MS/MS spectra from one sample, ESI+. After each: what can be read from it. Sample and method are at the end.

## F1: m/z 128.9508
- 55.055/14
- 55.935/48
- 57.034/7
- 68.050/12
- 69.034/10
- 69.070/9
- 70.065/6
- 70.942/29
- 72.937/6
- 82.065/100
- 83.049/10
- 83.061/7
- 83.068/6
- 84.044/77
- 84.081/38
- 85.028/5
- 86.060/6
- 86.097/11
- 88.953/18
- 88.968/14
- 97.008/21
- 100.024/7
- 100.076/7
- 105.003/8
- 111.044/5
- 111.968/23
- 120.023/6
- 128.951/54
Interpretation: Likely iron adduct ion: FeC2H3NO2+. This scan alone may not settle the call. tR 95 s.

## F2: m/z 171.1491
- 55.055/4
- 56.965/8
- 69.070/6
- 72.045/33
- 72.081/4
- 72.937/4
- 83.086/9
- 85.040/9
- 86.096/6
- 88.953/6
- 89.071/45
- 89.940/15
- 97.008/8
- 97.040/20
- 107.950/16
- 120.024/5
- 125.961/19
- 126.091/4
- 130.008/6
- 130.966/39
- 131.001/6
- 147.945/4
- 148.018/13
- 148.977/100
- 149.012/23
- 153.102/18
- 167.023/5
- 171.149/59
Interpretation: Best ion formula, uncertain: C9H19N2O+. Some main peaks are unassigned, so the spectrum may be mixed. tR 97 s.

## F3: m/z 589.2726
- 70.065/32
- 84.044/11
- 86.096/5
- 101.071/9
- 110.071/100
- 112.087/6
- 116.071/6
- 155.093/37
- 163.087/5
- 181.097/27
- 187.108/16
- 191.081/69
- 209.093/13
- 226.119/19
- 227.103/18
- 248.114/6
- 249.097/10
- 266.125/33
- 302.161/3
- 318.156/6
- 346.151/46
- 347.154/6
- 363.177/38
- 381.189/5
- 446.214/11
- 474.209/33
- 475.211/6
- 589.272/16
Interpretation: Likely formula C26H36N8O8 ([M+H]+, ion C26H37N8O8+). tR 97 s.
Annotated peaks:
- 70.065 C4H8N+
- 84.044 C4H6NO+
- 86.096 C5H12N+
- 101.071 C4H9N2O+
- 110.071 C5H8N3+
- 112.087 C5H10N3+
- 116.071 C5H10NO2+
- 155.093 C6H11N4O+
- 163.087 C9H11N2O+
- 181.097 C9H13N2O2+
- 187.108 C8H15N2O3+
- 191.081 C10H11N2O2+
- 209.093 C10H13N2O3+
- 226.119 C10H16N3O3+
- 227.103 C10H15N2O4+
- 381.189 C16H25N6O5+
- 446.214 C20H28N7O5+
- 474.209 C21H28N7O6+
- 589.272 C26H37N8O8+ precursor
Chance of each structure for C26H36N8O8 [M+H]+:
- NC(=O)CCC(NC(=O)C(Cc1cnc[nH]1)NC(=O)C1CCCN1C(=O)C1CCC(=O)N1)C(=O)N1CCCC1C(=O)O (in silico) (0.14)
- none of these (0.86)

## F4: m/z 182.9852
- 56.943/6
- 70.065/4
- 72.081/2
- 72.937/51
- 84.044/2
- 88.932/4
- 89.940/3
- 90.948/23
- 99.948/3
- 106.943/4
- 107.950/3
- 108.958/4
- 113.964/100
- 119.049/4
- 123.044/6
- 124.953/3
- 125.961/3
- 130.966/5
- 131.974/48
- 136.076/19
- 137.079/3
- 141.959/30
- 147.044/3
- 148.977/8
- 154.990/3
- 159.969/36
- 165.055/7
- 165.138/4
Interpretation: Likely inorganic or metal-containing ion. tR 98 s.

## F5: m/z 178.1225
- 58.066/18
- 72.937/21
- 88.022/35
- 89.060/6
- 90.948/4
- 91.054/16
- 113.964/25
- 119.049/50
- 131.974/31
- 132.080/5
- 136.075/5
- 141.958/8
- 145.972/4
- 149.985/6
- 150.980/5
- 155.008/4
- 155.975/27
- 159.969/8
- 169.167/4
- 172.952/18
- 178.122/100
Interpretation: The ion is C11H16NO+. tR 99 s.

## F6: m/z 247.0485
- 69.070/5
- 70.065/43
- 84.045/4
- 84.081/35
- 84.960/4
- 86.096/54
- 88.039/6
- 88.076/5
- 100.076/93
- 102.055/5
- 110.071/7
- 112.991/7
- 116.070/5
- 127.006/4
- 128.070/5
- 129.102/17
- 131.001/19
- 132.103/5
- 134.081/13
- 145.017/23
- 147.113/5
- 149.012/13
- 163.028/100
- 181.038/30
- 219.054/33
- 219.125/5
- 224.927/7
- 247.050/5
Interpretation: Likely metal adduct ion. tR 99 s.

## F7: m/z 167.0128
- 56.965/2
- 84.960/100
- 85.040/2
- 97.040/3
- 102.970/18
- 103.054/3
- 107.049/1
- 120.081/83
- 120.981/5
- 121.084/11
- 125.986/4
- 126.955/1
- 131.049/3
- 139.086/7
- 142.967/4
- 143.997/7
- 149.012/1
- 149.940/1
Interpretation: Likely calcium adduct ion: CaC5H7N2O2+. tR 101 s.

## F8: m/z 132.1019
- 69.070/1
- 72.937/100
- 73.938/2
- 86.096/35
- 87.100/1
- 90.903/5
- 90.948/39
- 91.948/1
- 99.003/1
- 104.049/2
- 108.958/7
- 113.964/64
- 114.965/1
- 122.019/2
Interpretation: Likely formula C6H13NO2 ([M+H]+, ion C6H14NO2+). Some main peaks are unassigned, so the spectrum may be mixed. tR 102 s.

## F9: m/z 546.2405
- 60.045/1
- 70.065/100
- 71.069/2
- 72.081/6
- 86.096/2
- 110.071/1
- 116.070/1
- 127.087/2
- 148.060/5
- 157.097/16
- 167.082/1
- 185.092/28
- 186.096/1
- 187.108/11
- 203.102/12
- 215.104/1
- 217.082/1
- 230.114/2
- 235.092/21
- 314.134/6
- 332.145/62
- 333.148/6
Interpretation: Low-mass fragments fit 157.097 C7H13N2O2+, 72.081 C4H10N+, 70.065 C4H8N+. Possible markers: 70.065 (proline immonium). Candidate ion formulas, none certain: C22H36N5O11+, score 0.22. tR 102 s.

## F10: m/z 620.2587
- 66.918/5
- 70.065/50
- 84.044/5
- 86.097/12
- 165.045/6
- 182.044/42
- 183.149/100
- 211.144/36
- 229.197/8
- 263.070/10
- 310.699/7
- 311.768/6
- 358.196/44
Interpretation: Low-mass fragments fit 86.097 C5H12N+, 70.065 C4H8N+. Possible markers: 70.065 (proline immonium). tR 104 s.

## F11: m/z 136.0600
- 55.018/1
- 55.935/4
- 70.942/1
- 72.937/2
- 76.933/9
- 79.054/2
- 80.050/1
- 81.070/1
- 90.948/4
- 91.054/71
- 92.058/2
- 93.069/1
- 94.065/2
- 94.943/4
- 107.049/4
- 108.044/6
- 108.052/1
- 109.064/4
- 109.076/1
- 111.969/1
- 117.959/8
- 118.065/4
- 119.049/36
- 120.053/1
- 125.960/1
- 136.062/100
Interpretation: No annotation. tR 106 s.

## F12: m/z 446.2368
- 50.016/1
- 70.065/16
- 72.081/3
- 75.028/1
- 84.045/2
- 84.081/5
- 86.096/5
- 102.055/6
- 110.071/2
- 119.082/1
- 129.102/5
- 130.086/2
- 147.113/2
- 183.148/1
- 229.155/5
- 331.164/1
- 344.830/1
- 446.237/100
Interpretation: Low-mass fragments fit 147.113 C6H15N2O2+, 130.086 C6H12NO2+, 129.102 C6H13N2O+, 110.071 C5H8N3+, 102.055 C4H8NO2+, 86.096 C5H12N+, 84.081 C5H10N+, 84.045 C4H6NO+, 72.081 C4H10N+, 70.065 C4H8N+. Possible markers: 86.096 (leucine or isoleucine immonium), 84.081 (lysine or pipecolate immonium), 70.065 (proline immonium). tR 107 s.

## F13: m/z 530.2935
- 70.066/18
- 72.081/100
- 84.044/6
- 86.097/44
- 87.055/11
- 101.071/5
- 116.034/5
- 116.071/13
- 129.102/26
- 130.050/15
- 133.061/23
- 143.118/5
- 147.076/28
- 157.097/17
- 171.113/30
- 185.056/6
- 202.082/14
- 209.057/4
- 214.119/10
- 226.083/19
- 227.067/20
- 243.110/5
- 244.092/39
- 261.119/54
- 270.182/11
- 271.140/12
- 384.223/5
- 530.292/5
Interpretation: [M+H]+ of C22H39N7O8; a weak lead is CCC(C)C(N)C(=O)NCC(=O)NC(C(=O)NC(CC(N)=O)C(=O)NC(CCC(N)=O)C(=O)O)C(C)C or something close to it. Likely class: Polypeptides. tR 107 s.
Annotated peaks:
- 70.066 C4H8N+
- 72.081 C4H10N+
- 84.044 C4H6NO+
- 86.097 C5H12N+
- 87.055 C3H7N2O+
- 101.071 C4H9N2O+
- 116.034 C4H6NO3+
- 116.071 C5H10NO2+
- 129.102 C6H13N2O+
- 130.050 C5H8NO3+
- 133.061 C4H9N2O3+
- 143.118 C7H15N2O+
- 147.076 C5H11N2O3+
- 157.097 C7H13N2O2+
- 171.113 C8H15N2O2+
- 185.056 C7H9N2O4+
- 202.082 C7H12N3O4+
- 214.119 C9H16N3O3+
- 244.092 C9H14N3O5+
- 261.119 C9H17N4O5+
- 270.182 C13H24N3O3+
- 384.223 C17H30N5O5+
- 530.292 C22H40N7O8+ precursor
Chance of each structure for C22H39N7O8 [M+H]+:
- CCC(C)C(N)C(=O)NCC(=O)NC(C(=O)NC(CC(N)=O)C(=O)NC(CCC(N)=O)C(=O)O)C(C)C (0.31)
- none of these (0.69)

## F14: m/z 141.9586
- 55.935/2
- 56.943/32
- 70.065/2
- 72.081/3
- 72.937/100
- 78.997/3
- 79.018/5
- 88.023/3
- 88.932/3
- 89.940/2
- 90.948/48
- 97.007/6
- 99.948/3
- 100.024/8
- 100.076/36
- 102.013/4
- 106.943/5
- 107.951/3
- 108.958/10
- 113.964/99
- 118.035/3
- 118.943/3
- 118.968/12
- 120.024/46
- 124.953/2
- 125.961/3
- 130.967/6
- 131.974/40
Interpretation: Likely inorganic or metal-containing ion. tR 108 s.

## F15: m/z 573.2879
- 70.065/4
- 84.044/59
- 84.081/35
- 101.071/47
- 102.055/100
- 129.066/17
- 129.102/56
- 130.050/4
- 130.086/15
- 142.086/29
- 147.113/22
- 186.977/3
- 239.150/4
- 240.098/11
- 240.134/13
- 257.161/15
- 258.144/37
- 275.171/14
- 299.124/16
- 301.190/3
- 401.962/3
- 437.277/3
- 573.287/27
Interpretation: Low-mass fragments fit 147.113 C6H15N2O2+, 142.086 C7H12NO2+, 130.086 C6H12NO2+, 129.102 C6H13N2O+, 129.066 C5H9N2O2+, 102.055 C4H8NO2+, 101.071 C4H9N2O+, 84.081 C5H10N+, 84.044 C4H6NO+. Possible markers: 84.081 (lysine or pipecolate immonium), 84.044 (glutamate or glutamine fragment). Candidate ion formulas, none certain: C24H41N6O10+, score 0.19. tR 110 s.

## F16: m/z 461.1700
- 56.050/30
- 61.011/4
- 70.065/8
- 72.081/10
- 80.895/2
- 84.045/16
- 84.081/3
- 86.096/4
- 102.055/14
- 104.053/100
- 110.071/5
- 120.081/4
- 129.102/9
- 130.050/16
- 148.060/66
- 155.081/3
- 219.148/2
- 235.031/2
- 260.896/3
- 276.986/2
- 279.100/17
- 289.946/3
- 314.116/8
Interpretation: Low-mass fragments fit 130.050 C5H8NO3+, 129.102 C6H13N2O+, 110.071 C5H8N3+, 102.055 C4H8NO2+, 84.045 C4H6NO+, 72.081 C4H10N+, 70.065 C4H8N+, 56.050 C3H6N+. Possible markers: 84.045 (glutamate or glutamine fragment). Candidate ion formulas, none certain: C18H29N4O8S+, score 0.11. tR 110 s.

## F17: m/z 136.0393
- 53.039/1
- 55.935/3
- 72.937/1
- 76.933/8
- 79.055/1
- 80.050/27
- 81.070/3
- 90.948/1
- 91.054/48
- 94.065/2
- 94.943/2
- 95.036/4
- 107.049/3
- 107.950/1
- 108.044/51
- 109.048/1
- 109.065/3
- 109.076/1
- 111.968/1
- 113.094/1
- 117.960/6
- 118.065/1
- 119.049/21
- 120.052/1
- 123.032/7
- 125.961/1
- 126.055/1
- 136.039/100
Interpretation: [M+H-H2O]+ of C7H7NO3; probably 5-Aminosalicylic acid, Nc1ccc(O)c(C(=O)O)c1 or a near isomer. Likely class: Benzene and substituted derivatives. tR 112 s.
Annotated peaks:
- 80.050 C5H6N+
- 108.044 C6H6NO+
- 123.032 C6H5NO2+•
- 136.039 C7H6NO2+ precursor
Chance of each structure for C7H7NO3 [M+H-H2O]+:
- 5-Aminosalicylic acid, Nc1ccc(O)c(C(=O)O)c1 (0.24)
- none of these (0.76)

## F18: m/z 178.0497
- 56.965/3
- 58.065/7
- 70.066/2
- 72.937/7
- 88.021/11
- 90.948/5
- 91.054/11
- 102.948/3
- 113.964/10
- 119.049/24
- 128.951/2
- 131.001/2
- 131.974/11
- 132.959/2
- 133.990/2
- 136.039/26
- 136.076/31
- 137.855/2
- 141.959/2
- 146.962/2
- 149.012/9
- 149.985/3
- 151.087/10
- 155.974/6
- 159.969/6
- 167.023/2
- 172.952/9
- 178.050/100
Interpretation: The ion is C9H8NO3+. tR 114 s.

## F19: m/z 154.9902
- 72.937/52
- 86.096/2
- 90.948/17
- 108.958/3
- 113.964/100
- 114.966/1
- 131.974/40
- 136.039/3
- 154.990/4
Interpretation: Likely inorganic or metal-containing ion. tR 116 s.

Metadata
Organism: Escherichia coli
Instrument: Q Exactive
Study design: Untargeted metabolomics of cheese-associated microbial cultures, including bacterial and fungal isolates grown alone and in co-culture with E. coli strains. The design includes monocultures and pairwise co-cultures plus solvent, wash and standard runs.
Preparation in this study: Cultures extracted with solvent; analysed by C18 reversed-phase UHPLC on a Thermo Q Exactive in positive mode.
Sample: method: C18 RP-UHPLC positive, Q Exactive
Data set: cheese cultures - Jan 2018
Tags: cheese, bacteria, fungi, untargeted
Accession: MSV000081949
